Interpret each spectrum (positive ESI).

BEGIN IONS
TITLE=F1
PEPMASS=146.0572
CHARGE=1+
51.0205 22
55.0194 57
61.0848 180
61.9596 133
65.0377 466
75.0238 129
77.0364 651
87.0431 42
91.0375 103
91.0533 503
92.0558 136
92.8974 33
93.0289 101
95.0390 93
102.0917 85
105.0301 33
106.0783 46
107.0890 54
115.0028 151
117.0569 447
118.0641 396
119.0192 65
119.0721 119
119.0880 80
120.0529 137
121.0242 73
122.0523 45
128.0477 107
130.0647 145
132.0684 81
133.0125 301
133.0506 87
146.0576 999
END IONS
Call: Ion C7H9NNaO+, likely [M+Na]+ of C7H9NO; structure open. Retention time: 1.8 min.

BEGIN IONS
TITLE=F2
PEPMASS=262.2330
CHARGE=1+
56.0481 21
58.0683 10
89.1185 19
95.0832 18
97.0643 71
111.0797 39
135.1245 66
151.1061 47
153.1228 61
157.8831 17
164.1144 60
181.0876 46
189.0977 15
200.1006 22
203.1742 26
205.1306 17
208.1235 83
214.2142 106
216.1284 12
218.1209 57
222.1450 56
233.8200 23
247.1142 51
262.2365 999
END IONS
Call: Fragments with one fitting formula: 56.0481 C3H6N+. No formula scored well. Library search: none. Retention time: 1.7 min.

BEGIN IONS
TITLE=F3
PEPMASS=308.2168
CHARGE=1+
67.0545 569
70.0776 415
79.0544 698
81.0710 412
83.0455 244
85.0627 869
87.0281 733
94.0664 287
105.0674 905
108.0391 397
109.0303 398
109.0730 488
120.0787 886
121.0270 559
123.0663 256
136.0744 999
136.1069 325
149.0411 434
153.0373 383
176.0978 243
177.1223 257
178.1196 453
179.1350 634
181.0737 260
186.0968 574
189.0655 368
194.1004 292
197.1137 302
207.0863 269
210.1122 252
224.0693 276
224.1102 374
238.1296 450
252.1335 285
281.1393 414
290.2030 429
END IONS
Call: Fragments with one fitting formula: 94.0664 C6H8N+, 81.0710 C6H9+, 79.0544 C6H7+, 67.0545 C5H7+. No formula scored well. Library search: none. Retention time: 1.6 min.

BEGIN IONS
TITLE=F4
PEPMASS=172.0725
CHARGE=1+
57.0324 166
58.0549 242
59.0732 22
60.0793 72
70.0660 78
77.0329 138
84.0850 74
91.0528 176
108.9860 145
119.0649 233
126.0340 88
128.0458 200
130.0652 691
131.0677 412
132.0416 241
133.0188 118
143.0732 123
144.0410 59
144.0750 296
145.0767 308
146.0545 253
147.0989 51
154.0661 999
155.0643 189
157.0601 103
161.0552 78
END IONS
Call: Fragments with one fitting formula: 70.0660 C4H8N+, 60.0793 C3H10N+, 57.0324 C3H5O+. No formula scored well. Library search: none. Retention time: 1.7 min.

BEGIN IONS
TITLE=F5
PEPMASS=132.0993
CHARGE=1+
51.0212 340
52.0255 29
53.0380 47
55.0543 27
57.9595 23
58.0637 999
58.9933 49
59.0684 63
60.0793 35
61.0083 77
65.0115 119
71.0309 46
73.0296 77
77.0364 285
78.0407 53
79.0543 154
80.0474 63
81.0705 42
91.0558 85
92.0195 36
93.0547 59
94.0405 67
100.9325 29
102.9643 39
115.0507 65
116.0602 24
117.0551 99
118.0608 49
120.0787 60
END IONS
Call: Fragments with one fitting formula: 58.0637 C3H8N+. No formula scored well. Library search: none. Retention time: 1.8 min.

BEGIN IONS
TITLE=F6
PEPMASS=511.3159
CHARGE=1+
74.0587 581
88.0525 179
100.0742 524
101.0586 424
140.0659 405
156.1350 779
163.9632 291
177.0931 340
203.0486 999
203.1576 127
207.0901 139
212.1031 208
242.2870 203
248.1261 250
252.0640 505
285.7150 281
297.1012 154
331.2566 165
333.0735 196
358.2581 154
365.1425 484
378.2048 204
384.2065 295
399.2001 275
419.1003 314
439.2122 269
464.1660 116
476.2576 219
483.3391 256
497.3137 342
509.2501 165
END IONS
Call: Neutral losses: C6H12O6 to 331.2566. Fragments with one fitting formula: 74.0587 C3H8NO+. No formula scored well. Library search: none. Retention time: 1.8 min.

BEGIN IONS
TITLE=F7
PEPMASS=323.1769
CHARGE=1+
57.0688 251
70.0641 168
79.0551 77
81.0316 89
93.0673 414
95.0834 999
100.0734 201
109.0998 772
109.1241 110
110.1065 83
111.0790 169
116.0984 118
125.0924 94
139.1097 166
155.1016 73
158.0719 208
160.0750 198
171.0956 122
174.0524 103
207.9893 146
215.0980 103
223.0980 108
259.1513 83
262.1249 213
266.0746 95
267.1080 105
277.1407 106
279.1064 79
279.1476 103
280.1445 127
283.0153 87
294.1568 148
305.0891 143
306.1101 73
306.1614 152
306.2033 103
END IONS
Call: Fragments with one fitting formula: 79.0551 C6H7+, 70.0641 C4H8N+, 57.0688 C4H9+. No formula scored well. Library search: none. Retention time: 1.8 min.

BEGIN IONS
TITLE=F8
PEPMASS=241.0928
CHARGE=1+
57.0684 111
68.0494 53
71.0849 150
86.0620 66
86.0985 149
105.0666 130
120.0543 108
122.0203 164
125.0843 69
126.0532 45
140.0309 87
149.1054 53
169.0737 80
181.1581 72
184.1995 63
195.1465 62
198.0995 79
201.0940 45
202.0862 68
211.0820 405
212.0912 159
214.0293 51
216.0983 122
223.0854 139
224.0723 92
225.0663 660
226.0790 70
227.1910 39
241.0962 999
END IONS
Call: Neutral losses: CH2O to 211.0820. Fragments with one fitting formula: 71.0849 C5H11+, 68.0494 C4H6N+, 57.0684 C4H9+. No formula scored well. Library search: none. Retention time: 1.7 min.

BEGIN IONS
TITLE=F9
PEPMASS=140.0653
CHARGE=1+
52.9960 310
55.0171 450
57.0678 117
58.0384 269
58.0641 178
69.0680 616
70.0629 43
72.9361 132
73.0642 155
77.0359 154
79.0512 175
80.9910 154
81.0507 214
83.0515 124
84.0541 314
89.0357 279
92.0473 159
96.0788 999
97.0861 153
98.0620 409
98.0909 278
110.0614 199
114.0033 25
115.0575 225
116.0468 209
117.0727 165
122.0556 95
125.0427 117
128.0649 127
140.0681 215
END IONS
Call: Neutral losses: C3H9N to 80.9910. Fragments with one fitting formula: 58.0641 C3H8N+. No formula scored well. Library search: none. Retention time: 1.8 min.

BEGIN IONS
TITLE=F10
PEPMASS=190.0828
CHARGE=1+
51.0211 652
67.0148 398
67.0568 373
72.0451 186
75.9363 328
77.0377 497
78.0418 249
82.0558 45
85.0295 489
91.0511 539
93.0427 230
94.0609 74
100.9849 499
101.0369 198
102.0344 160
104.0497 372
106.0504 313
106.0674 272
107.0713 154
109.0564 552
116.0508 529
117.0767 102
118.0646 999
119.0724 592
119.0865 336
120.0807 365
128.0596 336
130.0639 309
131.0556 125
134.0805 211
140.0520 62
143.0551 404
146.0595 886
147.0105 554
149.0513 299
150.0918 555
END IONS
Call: Fragments with one fitting formula: 134.0805 C5H12NO3+, 120.0807 C8H10N+, 85.0295 C4H5O2+, 72.0451 C3H6NO+. No formula scored well. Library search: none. Retention time: 1.7 min.

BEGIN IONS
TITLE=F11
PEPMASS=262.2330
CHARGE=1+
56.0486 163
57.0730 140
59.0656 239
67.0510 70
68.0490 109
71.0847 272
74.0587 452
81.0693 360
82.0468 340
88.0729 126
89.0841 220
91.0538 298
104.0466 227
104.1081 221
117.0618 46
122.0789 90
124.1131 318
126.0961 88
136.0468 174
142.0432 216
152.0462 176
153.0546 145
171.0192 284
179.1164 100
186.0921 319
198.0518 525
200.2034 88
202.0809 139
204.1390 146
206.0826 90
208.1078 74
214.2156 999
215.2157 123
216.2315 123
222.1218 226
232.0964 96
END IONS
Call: Fragments with one fitting formula: 56.0486 C3H6N+. No formula scored well. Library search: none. Retention time: 1.7 min.

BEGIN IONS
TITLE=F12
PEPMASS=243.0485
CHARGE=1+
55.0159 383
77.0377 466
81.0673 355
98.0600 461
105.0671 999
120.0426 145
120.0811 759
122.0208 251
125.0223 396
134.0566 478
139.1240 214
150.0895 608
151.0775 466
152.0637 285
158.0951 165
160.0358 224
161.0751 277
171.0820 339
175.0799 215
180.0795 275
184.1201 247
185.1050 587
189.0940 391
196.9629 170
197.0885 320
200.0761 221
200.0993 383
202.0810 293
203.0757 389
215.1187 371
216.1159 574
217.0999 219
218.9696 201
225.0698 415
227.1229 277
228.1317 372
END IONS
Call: No formula scored well. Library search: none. Retention time: 1.6 min.

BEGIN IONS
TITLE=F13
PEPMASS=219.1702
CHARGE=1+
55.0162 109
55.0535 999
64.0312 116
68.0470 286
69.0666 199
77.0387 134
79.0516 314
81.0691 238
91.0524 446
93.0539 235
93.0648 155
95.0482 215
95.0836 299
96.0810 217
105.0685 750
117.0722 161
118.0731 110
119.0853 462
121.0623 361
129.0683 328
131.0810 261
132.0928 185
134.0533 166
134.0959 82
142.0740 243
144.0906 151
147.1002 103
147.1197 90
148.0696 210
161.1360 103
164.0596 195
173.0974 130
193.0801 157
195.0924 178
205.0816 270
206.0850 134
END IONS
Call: Fragments with one fitting formula: 93.0539 C3H9O3+, 55.0535 C4H7+, 55.0162 C3H3O+. No formula scored well. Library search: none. Retention time: 1.8 min.

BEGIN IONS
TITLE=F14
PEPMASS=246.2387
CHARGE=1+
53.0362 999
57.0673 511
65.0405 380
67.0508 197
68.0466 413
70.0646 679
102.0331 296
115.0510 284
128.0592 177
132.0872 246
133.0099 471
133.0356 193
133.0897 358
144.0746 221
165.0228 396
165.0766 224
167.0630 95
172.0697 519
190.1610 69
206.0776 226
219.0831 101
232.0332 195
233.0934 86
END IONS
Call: No formula scored well. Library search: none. Retention time: 1.7 min.

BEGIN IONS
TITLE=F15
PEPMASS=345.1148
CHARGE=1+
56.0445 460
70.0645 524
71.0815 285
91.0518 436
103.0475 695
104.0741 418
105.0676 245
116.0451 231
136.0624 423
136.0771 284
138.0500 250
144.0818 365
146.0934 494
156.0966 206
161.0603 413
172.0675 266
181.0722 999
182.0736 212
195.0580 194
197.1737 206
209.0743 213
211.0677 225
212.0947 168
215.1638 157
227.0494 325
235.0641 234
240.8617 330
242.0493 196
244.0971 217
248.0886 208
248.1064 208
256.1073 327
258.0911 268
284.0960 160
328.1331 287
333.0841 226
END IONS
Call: Fragments with one fitting formula: 70.0645 C4H8N+. No formula scored well. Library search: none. Retention time: 1.5 min.

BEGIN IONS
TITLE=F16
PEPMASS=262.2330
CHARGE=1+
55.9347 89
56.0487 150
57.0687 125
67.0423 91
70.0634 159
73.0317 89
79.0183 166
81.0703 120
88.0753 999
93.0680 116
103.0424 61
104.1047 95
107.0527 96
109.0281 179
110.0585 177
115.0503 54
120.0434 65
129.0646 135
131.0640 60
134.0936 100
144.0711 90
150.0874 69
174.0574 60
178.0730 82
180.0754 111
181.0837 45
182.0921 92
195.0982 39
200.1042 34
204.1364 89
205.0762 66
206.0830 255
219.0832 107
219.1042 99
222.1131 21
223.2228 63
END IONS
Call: Fragments with one fitting formula: 57.0687 C4H9+, 56.0487 C3H6N+. No formula scored well. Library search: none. Retention time: 1.7 min.

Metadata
Organism or sample type: Antarctic bacteria
MS platform: Agilent QTOF
This injection: treatment: sodium nitroprusside (SNP)
Data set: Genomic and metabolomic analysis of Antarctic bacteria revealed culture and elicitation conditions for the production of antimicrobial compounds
